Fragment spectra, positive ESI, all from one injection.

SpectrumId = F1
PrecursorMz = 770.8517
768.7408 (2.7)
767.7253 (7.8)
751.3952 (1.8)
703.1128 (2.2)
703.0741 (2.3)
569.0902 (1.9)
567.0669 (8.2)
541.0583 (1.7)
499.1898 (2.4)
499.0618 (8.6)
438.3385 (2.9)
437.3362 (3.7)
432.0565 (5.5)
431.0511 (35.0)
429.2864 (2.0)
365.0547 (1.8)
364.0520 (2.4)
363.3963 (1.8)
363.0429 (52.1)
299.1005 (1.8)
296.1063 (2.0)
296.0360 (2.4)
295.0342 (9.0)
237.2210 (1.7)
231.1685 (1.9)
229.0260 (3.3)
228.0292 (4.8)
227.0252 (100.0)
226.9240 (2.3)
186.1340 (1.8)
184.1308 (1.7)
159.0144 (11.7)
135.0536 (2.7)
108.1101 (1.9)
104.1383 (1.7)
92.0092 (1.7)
Probably not a sample metabolite as such: salt cluster ion, C11H7O18F6Na10+. This scan alone may not settle the call. Estimated probability 0.88. Observed at 12.7 min.

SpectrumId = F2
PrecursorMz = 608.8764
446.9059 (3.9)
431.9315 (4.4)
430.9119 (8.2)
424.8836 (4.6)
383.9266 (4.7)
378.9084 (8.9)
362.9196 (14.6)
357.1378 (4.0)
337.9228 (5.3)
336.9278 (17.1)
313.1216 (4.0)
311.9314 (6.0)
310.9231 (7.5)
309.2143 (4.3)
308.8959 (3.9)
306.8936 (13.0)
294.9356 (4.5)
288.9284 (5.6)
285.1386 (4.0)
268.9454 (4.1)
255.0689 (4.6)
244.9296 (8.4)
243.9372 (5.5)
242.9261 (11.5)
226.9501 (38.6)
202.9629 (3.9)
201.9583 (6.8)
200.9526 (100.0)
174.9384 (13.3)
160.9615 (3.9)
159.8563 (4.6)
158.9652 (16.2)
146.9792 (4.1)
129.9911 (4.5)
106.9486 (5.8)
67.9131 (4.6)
Reads as inorganic or metal-containing ion. This scan alone may not settle the call. Estimated probability 0.78. Observed at 13.2 min.

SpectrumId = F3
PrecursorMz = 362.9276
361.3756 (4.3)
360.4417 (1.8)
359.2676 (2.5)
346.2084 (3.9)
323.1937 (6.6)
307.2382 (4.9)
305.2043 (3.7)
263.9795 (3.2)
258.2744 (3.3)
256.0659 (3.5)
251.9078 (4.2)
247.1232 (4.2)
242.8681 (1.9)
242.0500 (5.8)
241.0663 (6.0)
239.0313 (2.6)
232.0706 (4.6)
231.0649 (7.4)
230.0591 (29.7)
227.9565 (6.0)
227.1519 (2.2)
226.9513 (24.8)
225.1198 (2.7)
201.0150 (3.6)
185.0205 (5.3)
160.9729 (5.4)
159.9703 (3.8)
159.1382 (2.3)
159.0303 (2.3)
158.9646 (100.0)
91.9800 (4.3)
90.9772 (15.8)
Reads as inorganic or metal-containing ion. Estimated probability 0.80. Observed at 13.1 min.

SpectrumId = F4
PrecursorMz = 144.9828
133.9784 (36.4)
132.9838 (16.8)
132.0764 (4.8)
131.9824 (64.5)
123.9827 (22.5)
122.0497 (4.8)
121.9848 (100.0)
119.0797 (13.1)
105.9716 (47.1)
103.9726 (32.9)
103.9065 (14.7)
Reads as inorganic or metal-containing ion. Estimated probability 0.80. Observed at 12.5 min.

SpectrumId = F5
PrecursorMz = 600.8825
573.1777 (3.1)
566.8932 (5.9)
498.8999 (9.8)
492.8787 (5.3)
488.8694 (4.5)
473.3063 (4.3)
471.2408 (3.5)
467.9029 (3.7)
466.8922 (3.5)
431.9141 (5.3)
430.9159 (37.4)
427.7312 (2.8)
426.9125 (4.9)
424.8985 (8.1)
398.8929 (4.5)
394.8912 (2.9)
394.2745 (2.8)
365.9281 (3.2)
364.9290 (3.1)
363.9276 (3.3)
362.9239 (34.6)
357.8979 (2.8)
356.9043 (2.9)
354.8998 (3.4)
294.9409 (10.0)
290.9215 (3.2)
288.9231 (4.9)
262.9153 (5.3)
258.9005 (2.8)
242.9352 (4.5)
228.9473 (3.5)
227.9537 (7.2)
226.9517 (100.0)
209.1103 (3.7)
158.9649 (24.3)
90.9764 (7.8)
Reads as inorganic or metal-containing ion. Estimated probability 0.80. Observed at 13.2 min.

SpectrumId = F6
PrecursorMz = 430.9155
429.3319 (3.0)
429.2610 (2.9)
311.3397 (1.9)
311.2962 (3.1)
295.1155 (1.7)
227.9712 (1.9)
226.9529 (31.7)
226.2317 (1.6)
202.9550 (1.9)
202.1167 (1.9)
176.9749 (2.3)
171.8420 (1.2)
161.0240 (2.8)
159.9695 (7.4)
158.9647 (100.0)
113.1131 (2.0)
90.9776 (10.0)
Reads as inorganic or metal-containing ion. Estimated probability 0.80. Observed at 13.0 min.

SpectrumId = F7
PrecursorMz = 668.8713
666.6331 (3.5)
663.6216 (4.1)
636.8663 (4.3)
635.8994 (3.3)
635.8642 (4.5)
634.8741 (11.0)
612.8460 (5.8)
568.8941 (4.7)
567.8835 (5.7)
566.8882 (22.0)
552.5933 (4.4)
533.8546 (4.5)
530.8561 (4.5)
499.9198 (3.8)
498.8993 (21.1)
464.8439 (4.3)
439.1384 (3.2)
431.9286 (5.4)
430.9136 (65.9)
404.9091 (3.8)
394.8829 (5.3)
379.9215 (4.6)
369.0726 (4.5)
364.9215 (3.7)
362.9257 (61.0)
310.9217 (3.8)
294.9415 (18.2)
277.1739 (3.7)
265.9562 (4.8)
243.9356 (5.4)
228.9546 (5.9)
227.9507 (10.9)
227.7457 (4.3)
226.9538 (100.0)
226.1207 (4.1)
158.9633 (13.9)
Reads as inorganic or metal-containing ion. Estimated probability 0.80. Observed at 13.0 min.

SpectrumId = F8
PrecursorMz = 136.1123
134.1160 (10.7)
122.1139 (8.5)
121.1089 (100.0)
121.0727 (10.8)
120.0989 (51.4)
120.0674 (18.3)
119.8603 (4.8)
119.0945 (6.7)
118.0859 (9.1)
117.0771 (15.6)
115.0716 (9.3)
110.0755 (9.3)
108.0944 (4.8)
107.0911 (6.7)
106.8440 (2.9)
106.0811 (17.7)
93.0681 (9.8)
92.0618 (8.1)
Tentative composition C9H14N+. Some main peaks are unassigned, so the spectrum may be mixed. Observed at 12.6 min.

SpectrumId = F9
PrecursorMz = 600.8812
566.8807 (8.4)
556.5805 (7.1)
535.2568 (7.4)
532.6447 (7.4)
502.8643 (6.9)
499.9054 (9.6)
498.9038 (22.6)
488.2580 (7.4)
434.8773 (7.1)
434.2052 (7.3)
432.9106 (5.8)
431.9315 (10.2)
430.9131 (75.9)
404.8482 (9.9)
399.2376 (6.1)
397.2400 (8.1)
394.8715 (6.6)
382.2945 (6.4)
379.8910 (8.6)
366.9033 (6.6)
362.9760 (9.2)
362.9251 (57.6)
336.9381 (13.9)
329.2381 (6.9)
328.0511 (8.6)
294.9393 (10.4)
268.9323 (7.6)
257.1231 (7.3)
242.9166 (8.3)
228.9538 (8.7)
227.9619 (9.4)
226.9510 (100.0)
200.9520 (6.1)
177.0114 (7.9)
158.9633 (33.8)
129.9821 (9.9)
Reads as inorganic or metal-containing ion. Estimated probability 0.80. Observed at 12.6 min.

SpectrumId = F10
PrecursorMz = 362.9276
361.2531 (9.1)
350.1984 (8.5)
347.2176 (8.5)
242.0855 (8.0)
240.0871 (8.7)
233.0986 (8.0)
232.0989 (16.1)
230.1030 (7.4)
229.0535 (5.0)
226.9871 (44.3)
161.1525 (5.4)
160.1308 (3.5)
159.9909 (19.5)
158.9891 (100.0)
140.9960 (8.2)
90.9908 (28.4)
Reads as inorganic or metal-containing ion. This scan alone may not settle the call. Estimated probability 0.73. Observed at 12.6 min.

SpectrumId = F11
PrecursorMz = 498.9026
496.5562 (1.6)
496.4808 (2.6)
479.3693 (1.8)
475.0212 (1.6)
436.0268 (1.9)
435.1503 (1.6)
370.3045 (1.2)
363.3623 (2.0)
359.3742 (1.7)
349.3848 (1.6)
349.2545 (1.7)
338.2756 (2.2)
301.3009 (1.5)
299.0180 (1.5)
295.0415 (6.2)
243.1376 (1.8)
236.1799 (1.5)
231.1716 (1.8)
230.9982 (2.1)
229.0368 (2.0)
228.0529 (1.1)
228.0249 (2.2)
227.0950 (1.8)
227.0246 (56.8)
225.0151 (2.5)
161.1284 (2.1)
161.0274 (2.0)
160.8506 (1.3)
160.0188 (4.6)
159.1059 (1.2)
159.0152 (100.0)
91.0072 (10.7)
Reads as inorganic or metal-containing ion. This scan alone may not settle the call. Estimated probability 0.65. Observed at 12.9 min.

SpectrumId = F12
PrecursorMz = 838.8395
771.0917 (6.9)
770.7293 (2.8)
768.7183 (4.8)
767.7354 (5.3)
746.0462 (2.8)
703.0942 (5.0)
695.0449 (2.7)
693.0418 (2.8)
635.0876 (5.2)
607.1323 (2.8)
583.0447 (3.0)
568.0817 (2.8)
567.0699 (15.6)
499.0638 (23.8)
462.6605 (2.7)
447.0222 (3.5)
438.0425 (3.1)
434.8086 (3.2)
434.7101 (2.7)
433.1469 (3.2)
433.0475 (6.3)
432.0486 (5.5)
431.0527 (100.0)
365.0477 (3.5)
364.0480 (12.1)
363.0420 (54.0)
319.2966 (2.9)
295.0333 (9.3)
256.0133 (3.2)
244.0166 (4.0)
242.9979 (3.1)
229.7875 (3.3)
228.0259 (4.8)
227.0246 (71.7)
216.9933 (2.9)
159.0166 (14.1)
Probably not a sample metabolite as such: salt cluster ion, C12H8O20F6Na11+. This scan alone may not settle the call. Estimated probability 0.91. Observed at 12.7 min.

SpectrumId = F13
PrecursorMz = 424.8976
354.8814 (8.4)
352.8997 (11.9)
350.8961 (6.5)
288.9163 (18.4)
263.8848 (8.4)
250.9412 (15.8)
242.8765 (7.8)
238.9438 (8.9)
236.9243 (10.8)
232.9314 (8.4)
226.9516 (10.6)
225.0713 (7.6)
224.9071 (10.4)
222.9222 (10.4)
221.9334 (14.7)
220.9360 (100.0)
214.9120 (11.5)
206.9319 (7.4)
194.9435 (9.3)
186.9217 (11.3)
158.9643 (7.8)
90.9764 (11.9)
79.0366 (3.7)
Reads as inorganic or metal-containing ion. This scan alone may not settle the call. Estimated probability 0.62. Observed at 13.3 min.

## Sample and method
Species named by the depositors: Scleractinia
Acquired on: maXis
Study design: Scrapings from autonomous reef monitoring structures (ARMS) deployed around Papua New Guinea along a known pH gradient were profiled by LC-MS. The study aims to relate the metabolomes of the reef communities to the pH gradient.
Preparation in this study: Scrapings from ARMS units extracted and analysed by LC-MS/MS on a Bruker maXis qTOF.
Material: ARMS unit scrapings
Method: maXis qTOF LC-MS
Setting: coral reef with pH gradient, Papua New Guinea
Study: Papua New Guinea pH gradient ARMS
Repository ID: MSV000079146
